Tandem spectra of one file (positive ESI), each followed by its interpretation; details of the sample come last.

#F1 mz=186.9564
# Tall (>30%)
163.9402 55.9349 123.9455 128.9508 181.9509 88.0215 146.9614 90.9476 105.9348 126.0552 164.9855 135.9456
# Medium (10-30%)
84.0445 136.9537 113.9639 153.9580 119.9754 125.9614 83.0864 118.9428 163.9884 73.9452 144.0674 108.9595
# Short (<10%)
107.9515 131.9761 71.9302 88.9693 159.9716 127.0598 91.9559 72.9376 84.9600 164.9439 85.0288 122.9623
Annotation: Reads as inorganic or metal-containing ion. RT = 9.0 min

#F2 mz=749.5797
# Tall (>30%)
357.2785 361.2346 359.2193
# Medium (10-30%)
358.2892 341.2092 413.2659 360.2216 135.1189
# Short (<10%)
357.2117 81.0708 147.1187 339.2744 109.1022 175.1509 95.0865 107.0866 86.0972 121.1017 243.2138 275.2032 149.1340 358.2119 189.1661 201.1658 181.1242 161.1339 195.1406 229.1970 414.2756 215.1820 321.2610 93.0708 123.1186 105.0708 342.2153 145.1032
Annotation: By mass alone: 121.1017 C9H13+, 109.1022 C8H13+, 107.0866 C8H11+, 95.0865 C7H11+, 86.0972 C5H12N+, 81.0708 C6H9+. RT = 4.8 min

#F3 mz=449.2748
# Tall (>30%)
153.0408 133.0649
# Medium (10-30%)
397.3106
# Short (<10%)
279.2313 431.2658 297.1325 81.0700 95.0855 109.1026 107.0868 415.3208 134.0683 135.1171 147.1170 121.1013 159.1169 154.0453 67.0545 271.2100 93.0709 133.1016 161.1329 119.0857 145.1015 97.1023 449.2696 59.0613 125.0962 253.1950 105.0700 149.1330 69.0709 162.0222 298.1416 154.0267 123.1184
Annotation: Candidate ion formulas, none certain: C23H37N4O5+ (78% of fragment height). By mass alone: 159.1169 C12H15+, 147.1170 C11H15+, 135.1171 C10H15+, 121.1013 C9H13+, 95.0855 C7H11+, 81.0700 C6H9+. RT = 4.6 min

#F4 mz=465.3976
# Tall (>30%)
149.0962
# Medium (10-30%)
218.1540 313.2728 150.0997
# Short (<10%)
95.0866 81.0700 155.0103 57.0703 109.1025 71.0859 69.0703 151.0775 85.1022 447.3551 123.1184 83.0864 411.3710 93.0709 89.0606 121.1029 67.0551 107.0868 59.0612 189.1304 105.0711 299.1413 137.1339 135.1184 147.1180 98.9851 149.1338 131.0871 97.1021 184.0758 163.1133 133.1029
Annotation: By mass alone: 95.0866 C7H11+, 81.0700 C6H9+, 71.0859 C5H11+, 69.0703 C5H9+, 57.0703 C4H9+. RT = 5.4 min

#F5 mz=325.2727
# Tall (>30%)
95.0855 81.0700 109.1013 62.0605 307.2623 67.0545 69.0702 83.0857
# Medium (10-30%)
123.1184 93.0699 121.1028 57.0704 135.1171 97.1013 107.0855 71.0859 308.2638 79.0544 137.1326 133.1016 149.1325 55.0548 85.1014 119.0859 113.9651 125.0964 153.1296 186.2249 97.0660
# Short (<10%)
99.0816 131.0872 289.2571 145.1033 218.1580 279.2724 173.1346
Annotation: Ion formula probably C20H37O3+. A better scan would help confirm this. RT = 5.6 min.
Peaks: m/z 55.0548 C4H7+ | m/z 57.0704 C4H9+ | m/z 67.0545 C5H7+ | m/z 69.0702 C5H9+ | m/z 71.0859 C5H11+ | m/z 79.0544 C6H7+ | m/z 81.0700 C6H9+ | m/z 83.0857 C6H11+ | m/z 85.1014 C6H13+ | m/z 93.0699 C7H9+ | m/z 95.0855 C7H11+ | m/z 97.1013 C7H13+ | m/z 107.0855 C8H11+ | m/z 109.1013 C8H13+ | m/z 119.0859 C9H11+ | m/z 125.0964 C8H13O+ | m/z 133.1016 C10H13+ | m/z 135.1171 C10H15+ | m/z 137.1326 C10H17+ | m/z 149.1325 C11H17+ | m/z 307.2623 C20H35O2+ loss of H2O

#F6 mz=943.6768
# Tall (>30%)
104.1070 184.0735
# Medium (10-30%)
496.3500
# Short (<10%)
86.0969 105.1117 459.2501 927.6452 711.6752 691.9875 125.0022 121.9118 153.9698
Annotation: By mass alone: 104.1070 C5H14NO+, 86.0969 C5H12N+. Possible markers: 104.1070 (choline). RT = 5.2 min

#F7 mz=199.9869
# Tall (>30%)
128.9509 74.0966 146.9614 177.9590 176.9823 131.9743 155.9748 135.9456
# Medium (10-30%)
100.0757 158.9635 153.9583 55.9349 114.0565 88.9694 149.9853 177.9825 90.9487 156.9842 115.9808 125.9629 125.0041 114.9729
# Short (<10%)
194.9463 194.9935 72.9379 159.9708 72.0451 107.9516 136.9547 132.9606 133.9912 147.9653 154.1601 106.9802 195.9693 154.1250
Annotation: Reads as inorganic or metal-containing ion. RT = 9.0 min

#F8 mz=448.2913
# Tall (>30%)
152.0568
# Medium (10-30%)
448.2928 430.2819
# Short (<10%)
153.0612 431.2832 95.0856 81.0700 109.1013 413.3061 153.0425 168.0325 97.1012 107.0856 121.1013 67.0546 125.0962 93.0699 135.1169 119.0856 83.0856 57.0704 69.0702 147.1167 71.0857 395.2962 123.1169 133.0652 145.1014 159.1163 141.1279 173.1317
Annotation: C23H38N5O4+; most likely C23H37N5O4 as [M+H]+. No structure assigned. RT = 4.4 min.
Structure candidates for C23H37N5O4 [M+H]+, most likely first: O=C(O)CCCCCCCCCCCCCCCCC(=O)Nc1nc2[nH]cnc2c(=O)[nH]1 (in silico): 18% | something else: 82%
Peaks: m/z 152.0568 C5H6N5O+ | m/z 430.2819 C23H36N5O3+ loss of H2O | m/z 448.2928 C23H38N5O4+ precursor

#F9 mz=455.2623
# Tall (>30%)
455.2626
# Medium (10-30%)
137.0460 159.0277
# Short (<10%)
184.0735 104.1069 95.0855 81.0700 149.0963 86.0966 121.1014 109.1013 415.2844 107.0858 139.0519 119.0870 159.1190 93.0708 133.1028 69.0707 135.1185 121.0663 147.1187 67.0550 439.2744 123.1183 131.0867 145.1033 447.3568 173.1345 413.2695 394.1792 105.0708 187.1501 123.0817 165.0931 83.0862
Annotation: By mass alone: 121.1014 C9H13+, 109.1013 C8H13+, 107.0858 C8H11+, 105.0708 C8H9+, 104.1069 C5H14NO+, 95.0855 C7H11+, 93.0708 C7H9+, 86.0966 C5H12N+, 83.0862 C6H11+, 81.0700 C6H9+, 69.0707 C5H9+, 67.0550 C5H7+. Possible markers: 104.1069 (choline). RT = 4.7 min

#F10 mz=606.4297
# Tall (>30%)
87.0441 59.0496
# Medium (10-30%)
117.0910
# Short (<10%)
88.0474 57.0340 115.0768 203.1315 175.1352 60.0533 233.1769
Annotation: Candidate ion formulas, none certain: C42H56NO2+ (83% of fragment height). By mass alone: 87.0441 C4H7O2+, 59.0496 C3H7O+. RT = 5.9 min

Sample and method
Species: Mus musculus
Instrument: Q-Exactive
Preparation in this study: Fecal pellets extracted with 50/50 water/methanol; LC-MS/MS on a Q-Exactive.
Setting: In chamber
Latitude and longitude as deposited: 32.84 N, 117.26 W
Material: feces
Extract: 50/50 water/methanol
Dose: 8 weeks
Treatment: intermittent hypoxia (IHH)
Genotype: LDLR knockout
Medium: high-fat diet
Cage: 1
Time: collection 17
Title: Mouse Fecal Metabolites
Accession: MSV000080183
